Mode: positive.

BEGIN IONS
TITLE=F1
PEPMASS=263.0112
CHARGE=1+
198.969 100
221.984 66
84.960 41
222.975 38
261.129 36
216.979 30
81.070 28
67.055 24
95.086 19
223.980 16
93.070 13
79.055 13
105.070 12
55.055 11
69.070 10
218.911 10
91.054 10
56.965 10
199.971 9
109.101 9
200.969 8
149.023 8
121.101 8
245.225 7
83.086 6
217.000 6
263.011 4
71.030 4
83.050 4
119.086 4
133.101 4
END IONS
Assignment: Fragments with one fitting formula: 55.055 C4H7+. Elutes at 6.0 min.

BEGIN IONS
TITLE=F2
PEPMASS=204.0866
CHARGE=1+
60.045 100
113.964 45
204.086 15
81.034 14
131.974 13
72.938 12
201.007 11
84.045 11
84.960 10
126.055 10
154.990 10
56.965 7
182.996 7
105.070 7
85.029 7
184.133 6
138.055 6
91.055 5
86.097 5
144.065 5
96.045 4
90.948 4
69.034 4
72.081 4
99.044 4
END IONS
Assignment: Ion formula C8H14NO5+; adduct and structure open. This scan alone may not settle the call. Elutes at 6.0 min.
Peak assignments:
60.045 C2H6NO+ (C6H8O4 lost)
69.034 C4H5O+ (C4H9NO4 lost)
72.081 C4H10N+ (C4H4O5 lost)
81.034 C5H5O+ (C3H9NO4 lost)
84.045 C4H6NO+ (C4H8O4 lost)
85.029 C4H5O2+ (C4H9NO3 lost)
86.097 C5H12N+ (C3H2O5 lost)
91.055 C7H7+ (CH7NO5 lost)
96.045 C5H6NO+ (C3H8O4 lost)
99.044 C5H7O2+ (C3H7NO3 lost)
126.055 C6H8NO2+ (C2H6O3 lost)
138.055 C7H8NO2+ (CH6O3 lost)
144.065 C6H10NO3+ (C2H4O2 lost)
204.086 C8H14NO5+ precursor
Chance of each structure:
0.07 N-Acetyl-glucopyranosylamine, CC(=O)NC1OC(CO)C(O)C(O)C1O as [M+H-H2O]+
0.03 CC1=NC2C(O1)OC(CO)C(O)C2O as [M+H]+
0.03 CC(=O)NC1C2OCC(O2)C(O)C1O as [M+H]+
0.87 none of these

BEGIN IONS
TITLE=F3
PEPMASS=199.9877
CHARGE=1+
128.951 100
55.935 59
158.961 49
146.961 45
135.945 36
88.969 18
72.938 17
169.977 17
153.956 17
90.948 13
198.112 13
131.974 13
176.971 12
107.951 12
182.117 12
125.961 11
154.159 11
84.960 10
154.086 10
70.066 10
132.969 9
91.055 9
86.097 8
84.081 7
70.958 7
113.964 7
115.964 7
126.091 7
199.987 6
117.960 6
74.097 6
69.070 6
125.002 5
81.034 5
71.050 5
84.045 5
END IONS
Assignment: Likely inorganic or metal-containing ion. Elutes at 6.0 min.

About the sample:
MS platform: Q Exactive Plus
Method: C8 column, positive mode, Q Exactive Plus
Run type: pooled QC
Dataset: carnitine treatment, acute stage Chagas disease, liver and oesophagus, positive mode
Keywords: Chagas disease, treatment, carnitine, benznidazole, liver, oesophagus
